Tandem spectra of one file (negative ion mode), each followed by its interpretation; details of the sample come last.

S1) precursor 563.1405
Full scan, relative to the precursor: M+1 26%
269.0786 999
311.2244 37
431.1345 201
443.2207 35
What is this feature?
Composition C26H27O14-; not identified further. Much of the strong signal is not assigned to this ion. Observed at 4892 s. Energy setting: 35.

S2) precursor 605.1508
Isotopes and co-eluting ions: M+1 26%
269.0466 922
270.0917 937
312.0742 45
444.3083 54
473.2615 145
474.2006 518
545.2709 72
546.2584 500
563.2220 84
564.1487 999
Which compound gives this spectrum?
Composition C28H29O15-; not identified further. This scan alone may not settle the call. Observed at 4892 s. Energy setting: 35.

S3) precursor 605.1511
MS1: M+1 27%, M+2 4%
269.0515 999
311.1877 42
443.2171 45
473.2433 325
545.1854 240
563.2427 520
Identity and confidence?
Composition C28H29O15-; not identified further. This scan alone may not settle the call. Much of the strong signal is not assigned to this ion. Observed at 4894 s. Energy setting: 35.

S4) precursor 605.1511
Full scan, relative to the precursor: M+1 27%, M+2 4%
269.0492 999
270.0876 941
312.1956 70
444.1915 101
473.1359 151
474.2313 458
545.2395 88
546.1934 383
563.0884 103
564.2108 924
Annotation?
Best ion formula, uncertain: C28H29O15-. This scan alone may not settle the call. Much of the strong signal is not assigned to this ion. Observed at 4895 s. Energy setting: 35.

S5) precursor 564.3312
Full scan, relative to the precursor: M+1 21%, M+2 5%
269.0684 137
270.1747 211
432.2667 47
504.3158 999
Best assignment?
Tentative formulas, best first: C27H51NO9P- (score 0.82, explains 100%). Top candidate: [M-H]- of C27H52NO9P. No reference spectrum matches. Observed at 4896 s. Energy setting: 35.

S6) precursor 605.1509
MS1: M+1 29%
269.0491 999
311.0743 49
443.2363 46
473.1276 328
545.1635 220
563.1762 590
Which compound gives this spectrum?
Composition C28H29O15-; not identified further. This scan alone may not settle the call. Observed at 4897 s. Energy setting: 35.

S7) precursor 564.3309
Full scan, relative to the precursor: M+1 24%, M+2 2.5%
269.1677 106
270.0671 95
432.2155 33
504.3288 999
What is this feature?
Tentative formulas, best first: C27H51NO9P- (score 0.88, explains 100%). Top candidate: [M-H]- of C27H52NO9P. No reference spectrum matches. Observed at 4898 s. Energy setting: 35.

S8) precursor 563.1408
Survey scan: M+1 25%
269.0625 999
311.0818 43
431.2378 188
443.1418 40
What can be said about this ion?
Composition C26H27O14-; not identified further. This scan alone may not settle the call. Observed at 4898 s. Energy setting: 35.

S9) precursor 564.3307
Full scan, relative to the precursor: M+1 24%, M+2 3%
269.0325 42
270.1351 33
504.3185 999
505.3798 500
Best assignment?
Best ion formula, uncertain: C27H51NO9P-. Observed at 4901 s. Energy setting: 35.

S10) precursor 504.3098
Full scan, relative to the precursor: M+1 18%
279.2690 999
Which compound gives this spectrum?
Best ion formula, uncertain: C25H47NO7P-. This scan alone may not settle the call. (p = 0.71). Observed at 4902 s. Energy setting: 35.
Ranked candidates for C25H48NO7P [M-H]-: CCCCCC=CCC=CCCCCCCCC(=O)OC(CO)COP(=O)(O)OCCN(C)C, p=17% | something else, p=83%
Peak formulas, by exact mass: 279.2690 C19H35O-

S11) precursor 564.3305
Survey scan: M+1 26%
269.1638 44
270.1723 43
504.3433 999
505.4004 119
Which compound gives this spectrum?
Best ion formula, uncertain: C27H51NO9P-. This ion alone may not settle the call. Observed at 4903 s. Energy setting: 35.

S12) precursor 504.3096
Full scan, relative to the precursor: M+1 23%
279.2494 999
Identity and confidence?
Best ion formula, uncertain: C25H47NO7P-. This scan alone may not settle the call. Observed at 4904 s. Energy setting: 35.

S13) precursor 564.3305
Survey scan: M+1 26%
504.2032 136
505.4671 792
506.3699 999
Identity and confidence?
Best ion formula, uncertain: C27H51NO9P-. This scan alone may not settle the call. Much of the strong signal is not assigned to this ion. Observed at 4905 s. Energy setting: 35.

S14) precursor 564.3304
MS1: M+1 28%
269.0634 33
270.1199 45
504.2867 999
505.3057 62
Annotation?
Best ion formula, uncertain: C27H51NO9P-. This scan alone may not settle the call. (p = 0.84). Observed at 4906 s. Energy setting: 35.
Peak formulas, by exact mass: 504.2867 C25H45O8P-•

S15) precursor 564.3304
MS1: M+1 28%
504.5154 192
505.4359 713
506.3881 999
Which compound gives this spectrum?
Best ion formula, uncertain: C27H51NO9P-. This scan alone may not settle the call. Much of the strong signal is not assigned to this ion. Observed at 4907 s. Energy setting: 35.

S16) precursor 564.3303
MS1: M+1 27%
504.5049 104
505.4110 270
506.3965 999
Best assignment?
Best ion formula, uncertain: C27H51NO9P-. This ion alone may not settle the call. Much of the strong signal is not assigned to this ion. Observed at 4909 s. Energy setting: 35.

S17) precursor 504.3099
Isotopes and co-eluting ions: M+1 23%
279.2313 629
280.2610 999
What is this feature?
Best ion formula, uncertain: C25H47NO7P-. This scan alone may not settle the call. Observed at 4910 s. Energy setting: 35.

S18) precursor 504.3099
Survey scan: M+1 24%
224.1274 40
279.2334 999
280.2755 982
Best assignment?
Best ion formula, uncertain: C25H47NO7P-. Likely class: Glycerophospholipids. (p = 0.85). Observed at 4913 s. Energy setting: 35.
Ranked candidates for C25H48NO7P [M-H]-: CCCCCC=CCC=CCCCCCCCC(=O)OC(CO)COP(=O)(O)OCCN(C)C, p=18% | something else, p=82%
Peak formulas, by exact mass: 279.2334 C18H31O2-

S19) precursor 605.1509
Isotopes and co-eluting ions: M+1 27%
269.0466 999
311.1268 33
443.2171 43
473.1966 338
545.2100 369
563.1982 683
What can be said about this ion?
Best ion formula, uncertain: C28H29O15-. Much of the strong signal is not assigned to this ion. Observed at 4926 s. Energy setting: 35.

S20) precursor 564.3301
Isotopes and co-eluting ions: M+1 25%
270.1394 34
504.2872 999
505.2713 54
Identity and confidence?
Best ion formula, uncertain: C27H51NO9P-. This ion alone may not settle the call. (p = 0.62). Observed at 4931 s. Energy setting: 35.
Peak formulas, by exact mass: 504.2872 C25H45O8P-•

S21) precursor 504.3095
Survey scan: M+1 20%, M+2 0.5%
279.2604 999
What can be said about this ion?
Composition C25H47NO7P-; not identified further. This scan alone may not settle the call. Observed at 4932 s. Energy setting: 35.

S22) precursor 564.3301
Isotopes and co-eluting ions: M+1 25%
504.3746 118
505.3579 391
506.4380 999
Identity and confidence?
Best ion formula, uncertain: C27H51NO9P-. This ion alone may not settle the call. Much of the strong signal is not assigned to this ion. Observed at 4932 s. Energy setting: 35.

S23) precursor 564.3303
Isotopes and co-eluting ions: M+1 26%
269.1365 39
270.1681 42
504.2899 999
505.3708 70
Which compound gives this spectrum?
Best ion formula, uncertain: C27H51NO9P-. This ion alone may not settle the call. Observed at 4934 s. Energy setting: 35.

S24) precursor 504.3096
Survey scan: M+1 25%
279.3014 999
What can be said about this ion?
Composition C25H47NO7P-; not identified further. This scan alone may not settle the call. Observed at 4934 s. Energy setting: 35.

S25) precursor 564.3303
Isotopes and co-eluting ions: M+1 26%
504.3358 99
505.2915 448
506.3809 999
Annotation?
Best ion formula, uncertain: C27H51NO9P-. This ion alone may not settle the call. Much of the strong signal is not assigned to this ion. Observed at 4936 s. Energy setting: 35.

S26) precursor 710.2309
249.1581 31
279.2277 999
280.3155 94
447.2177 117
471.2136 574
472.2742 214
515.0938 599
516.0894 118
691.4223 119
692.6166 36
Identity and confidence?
Tentative formulas, best first: C40H35F3N3O4S- (score 0.14, explains 73%). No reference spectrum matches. The spectrum may be mixed. Observed at 4937 s. Energy setting: 35.

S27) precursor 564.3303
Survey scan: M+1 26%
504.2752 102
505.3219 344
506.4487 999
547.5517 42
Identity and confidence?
Best ion formula, uncertain: C27H51NO9P-. This ion alone may not settle the call. Much of the strong signal is not assigned to this ion. Observed at 4938 s. Energy setting: 35.

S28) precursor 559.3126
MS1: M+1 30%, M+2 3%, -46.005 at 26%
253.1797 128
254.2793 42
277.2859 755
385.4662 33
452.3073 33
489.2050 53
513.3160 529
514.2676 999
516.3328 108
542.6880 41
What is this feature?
Best ion formula, uncertain: C28H47O11-. Much of the strong signal is not assigned to this ion. Observed at 4944 s. Energy setting: 35.

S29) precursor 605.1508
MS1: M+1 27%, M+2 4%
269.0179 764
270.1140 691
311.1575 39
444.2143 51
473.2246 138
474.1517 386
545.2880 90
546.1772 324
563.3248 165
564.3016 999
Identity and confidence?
Composition C28H29O15-; not identified further. This scan alone may not settle the call. Much of the strong signal is not assigned to this ion. Observed at 4946 s. Energy setting: 35.

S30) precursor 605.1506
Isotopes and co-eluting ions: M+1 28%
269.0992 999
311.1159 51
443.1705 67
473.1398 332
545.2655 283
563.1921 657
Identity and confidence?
Composition C28H29O15-; not identified further. This scan alone may not settle the call. Much of the strong signal is not assigned to this ion. Observed at 4948 s. Energy setting: 35.

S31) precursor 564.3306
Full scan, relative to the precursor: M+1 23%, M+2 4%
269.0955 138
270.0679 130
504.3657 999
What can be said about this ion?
Best ion formula, uncertain: C27H51NO9P-. This ion alone may not settle the call. Much of the strong signal is not assigned to this ion. Observed at 4948 s. Energy setting: 35.

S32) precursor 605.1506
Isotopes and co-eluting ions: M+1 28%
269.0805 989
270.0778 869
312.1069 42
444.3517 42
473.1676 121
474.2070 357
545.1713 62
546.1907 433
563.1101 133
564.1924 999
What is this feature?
Composition C28H29O15-; not identified further. This scan alone may not settle the call. Much of the strong signal is not assigned to this ion. Observed at 4950 s. Energy setting: 35.

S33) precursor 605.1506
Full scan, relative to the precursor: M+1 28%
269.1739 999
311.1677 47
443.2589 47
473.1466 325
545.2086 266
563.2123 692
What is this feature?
Composition C28H29O15-; not identified further. This scan alone may not settle the call. Observed at 4952 s. Energy setting: 35.

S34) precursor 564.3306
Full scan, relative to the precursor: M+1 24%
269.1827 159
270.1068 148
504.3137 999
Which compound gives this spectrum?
Best ion formula, uncertain: C27H51NO9P-. This ion alone may not settle the call. Observed at 4952 s. Energy setting: 35.

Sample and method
Listed for the study as a whole: Petroselinum crispum, blank sample
MS platform: LTQ-FT (Thermo Fisher Scientific)
Sample: treatment: greenhouse grown, 34S labeled; tissue: shoot; organism: Petroselinum crispum
Data set: LC-MS analysis of parsley
Accession: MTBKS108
